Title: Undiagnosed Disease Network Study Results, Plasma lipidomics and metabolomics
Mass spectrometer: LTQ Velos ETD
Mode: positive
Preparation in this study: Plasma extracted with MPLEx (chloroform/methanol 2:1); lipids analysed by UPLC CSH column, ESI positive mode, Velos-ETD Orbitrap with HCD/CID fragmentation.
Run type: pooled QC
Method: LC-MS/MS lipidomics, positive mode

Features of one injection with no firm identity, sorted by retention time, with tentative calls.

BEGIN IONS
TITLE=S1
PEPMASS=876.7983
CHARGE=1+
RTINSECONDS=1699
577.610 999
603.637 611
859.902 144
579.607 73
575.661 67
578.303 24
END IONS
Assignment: Tentative composition C55H106NO6+.

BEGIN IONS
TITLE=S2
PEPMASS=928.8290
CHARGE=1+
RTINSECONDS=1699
629.581 999
911.829 985 C59H109NO5+•
601.565 538
631.571 417
603.570 262 C40H75O3+
893.822 100 C59H107NO4+•
627.629 69 C40H83O4+
655.591 47
606.598 28
605.593 27
630.282 22
577.531 21
END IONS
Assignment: Tentative composition C59H110NO6+. (p = 0.84)

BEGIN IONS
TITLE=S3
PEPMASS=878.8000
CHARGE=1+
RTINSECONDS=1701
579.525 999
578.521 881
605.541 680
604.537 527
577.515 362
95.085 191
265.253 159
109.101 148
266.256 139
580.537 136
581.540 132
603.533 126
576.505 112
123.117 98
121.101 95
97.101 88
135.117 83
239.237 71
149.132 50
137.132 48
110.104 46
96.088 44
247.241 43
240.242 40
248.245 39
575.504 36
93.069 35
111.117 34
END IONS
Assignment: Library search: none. Formula: undetermined. By mass alone: 149.132 C11H17+, 135.117 C10H15+, 123.117 C9H15+, 121.101 C9H13+, 109.101 C8H13+, 97.101 C7H13+, 95.085 C7H11+.

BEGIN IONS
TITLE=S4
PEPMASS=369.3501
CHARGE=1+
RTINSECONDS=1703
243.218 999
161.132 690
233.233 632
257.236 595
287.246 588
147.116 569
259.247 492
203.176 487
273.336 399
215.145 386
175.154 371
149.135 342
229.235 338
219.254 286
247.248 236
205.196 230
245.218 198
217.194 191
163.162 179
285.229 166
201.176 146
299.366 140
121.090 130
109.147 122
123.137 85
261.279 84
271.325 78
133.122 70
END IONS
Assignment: Tentative composition C27H45+. A better scan would help confirm this. Some main peaks are unassigned, so the spectrum may be mixed.

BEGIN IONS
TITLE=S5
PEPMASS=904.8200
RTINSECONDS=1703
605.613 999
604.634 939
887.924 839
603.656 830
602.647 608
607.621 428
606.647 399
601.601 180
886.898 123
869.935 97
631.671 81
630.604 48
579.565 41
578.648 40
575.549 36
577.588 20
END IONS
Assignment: Tentative composition C57H108NO6+. The selected precursor is its M+2 isotope peak.

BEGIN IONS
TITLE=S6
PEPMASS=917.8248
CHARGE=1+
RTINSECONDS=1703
618.618 999 C41H80NO2+
900.888 787
604.658 591
630.685 573
617.656 568 C43H85O+
603.583 485 C39H75N2O2+
620.762 250
591.631 226
602.552 220 C39H72NO3+
900.039 213
619.689 181
629.684 147
592.614 131
882.903 130
601.802 82
590.549 81 C38H72NO3+
576.612 78
634.795 56
899.117 52
594.601 45
635.864 45
636.776 44
589.553 44
660.729 44
631.675 44 C44H87O+
593.580 42
646.494 41
644.800 38
END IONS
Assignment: Tentative composition C57H109N2O6+. This ion alone may not settle the call. (p = 0.61)

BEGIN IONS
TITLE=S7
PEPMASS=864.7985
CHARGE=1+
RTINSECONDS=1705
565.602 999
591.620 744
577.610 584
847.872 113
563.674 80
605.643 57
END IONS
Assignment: Ion formula C54H106NO6+; adduct and structure open. A better scan would help confirm this.

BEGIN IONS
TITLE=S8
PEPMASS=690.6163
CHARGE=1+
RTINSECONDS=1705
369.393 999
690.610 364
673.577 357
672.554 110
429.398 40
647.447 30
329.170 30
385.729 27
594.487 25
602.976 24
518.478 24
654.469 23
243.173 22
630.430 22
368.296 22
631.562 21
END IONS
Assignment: Tentative composition C47H80NO2+. A better scan would help confirm this.

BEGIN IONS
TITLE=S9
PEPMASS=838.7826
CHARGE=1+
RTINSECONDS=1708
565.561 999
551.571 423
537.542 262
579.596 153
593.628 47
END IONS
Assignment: Ion formula C52H104NO6+; adduct and structure open. A better scan would help confirm this.

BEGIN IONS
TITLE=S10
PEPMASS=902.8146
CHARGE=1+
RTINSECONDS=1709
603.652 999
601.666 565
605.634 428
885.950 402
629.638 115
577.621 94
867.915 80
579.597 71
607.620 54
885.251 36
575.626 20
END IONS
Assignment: Tentative composition C57H108NO6+.

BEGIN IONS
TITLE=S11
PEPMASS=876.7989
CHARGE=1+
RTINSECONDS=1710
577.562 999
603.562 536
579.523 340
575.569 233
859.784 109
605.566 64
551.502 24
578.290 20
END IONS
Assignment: Ion formula C55H106NO6+; adduct and structure open. A better scan would help confirm this.

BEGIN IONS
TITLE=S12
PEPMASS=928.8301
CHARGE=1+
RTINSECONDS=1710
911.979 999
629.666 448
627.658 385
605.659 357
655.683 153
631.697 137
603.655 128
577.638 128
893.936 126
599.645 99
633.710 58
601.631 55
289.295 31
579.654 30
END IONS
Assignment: Tentative composition C59H110NO6+.

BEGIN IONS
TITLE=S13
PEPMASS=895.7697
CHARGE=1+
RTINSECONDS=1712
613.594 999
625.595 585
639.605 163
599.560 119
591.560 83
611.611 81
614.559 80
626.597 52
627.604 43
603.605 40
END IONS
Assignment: Ion formula C56H104NaO6+; adduct and structure open. A better scan would help confirm this.

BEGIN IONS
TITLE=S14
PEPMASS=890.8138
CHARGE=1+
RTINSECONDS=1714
591.591 999
603.605 522 C41H79O2+
873.861 164
617.618 134
577.613 111
589.643 76
605.621 50 C41H81O2+
593.573 37
592.317 22
END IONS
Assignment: Tentative composition C56H108NO6+. (p = 0.75)

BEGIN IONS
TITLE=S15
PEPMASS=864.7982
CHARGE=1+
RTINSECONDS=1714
565.544 999
591.573 859 C39H75O3+
577.588 719 C39H77O2+
563.562 235
605.587 148 C40H77O3+
847.843 131
579.586 82
551.571 68
END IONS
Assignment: Tentative composition C54H106NO6+. (p = 0.70)

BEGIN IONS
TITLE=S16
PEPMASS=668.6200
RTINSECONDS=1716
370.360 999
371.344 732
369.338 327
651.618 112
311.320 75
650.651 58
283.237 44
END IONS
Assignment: Tentative composition C41H82NO5+. A better scan would help confirm this. Some main peaks are unassigned, so the spectrum may be mixed.

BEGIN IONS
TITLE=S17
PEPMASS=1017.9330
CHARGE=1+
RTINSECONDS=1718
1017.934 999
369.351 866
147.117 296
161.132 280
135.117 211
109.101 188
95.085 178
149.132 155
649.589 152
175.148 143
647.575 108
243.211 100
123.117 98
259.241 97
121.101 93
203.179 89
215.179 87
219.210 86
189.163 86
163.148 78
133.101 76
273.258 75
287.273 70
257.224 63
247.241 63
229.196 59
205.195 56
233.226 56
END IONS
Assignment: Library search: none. Formula: undetermined. By mass alone: 163.148 C12H19+, 161.132 C12H17+, 149.132 C11H17+, 147.117 C11H15+, 135.117 C10H15+, 133.101 C10H13+, 123.117 C9H15+, 121.101 C9H13+, 109.101 C8H13+, 95.085 C7H11+.

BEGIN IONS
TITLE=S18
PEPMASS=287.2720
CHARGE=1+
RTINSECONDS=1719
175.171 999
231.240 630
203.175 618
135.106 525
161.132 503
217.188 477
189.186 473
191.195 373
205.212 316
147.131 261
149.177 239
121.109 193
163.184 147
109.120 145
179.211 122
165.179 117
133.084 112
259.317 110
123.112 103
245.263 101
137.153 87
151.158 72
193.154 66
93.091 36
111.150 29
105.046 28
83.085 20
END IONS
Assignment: Ion formula C21H35+; adduct and structure open. A better scan would help confirm this. Some main peaks are unassigned, so the spectrum may be mixed.

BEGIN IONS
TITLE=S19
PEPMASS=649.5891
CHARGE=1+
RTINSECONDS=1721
649.591 999 C45H77O2+ (precursor)
361.310 143 C24H41O2+
373.310 128 C25H41O2+
333.279 114 C22H37O2+
319.263 98 C21H35O2+
95.085 98 C7H11+
441.373 90 C30H49O2+
387.326 83 C26H43O2+
109.101 80 C8H13+
321.279 78 C21H37O2+
347.294 76 C23H39O2+
149.132 62 C11H17+
327.305 59 C24H39+
135.117 59 C10H15+
123.117 57 C9H15+
301.289 56 C22H37+
341.320 55 C25H41+
329.320 48 C24H41+
121.101 47 C9H13+
313.289 46 C23H37+
163.148 44 C12H19+
415.357 42 C28H47O2+
335.294 39 C22H39O2+
307.263 39 C20H35O2+
147.117 38 C11H15+
427.357 37 C29H47O2+
137.132 37 C10H17+
175.148 35 C13H19+
END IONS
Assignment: A weak lead: CE 18:2, C45H76O2, [M+H]+. (p = 0.51)
